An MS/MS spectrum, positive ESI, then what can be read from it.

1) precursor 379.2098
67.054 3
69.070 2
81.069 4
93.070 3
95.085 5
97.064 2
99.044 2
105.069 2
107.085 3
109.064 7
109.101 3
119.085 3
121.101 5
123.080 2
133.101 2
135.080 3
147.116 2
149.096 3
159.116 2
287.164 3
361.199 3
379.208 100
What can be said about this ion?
Mass differences fit H2O to 361.199. By mass alone: 159.116 C12H15+, 149.096 C10H13O+, 147.116 C11H15+, 135.080 C9H11O+, 133.101 C10H13+, 123.080 C8H11O+, 121.101 C9H13+, 119.085 C9H11+, 109.101 C8H13+, 109.064 C7H9O+, 107.085 C8H11+, 105.069 C8H9+, 99.044 C5H7O2+, 97.064 C6H9O+, 95.085 C7H11+, 93.070 C7H9+, 81.069 C6H9+, 69.070 C5H9+, 67.054 C5H7+. tR 8.0 min.

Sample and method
Mass spectrometer: Orbitrap Fusion Lumos
Material: algal extract
Method: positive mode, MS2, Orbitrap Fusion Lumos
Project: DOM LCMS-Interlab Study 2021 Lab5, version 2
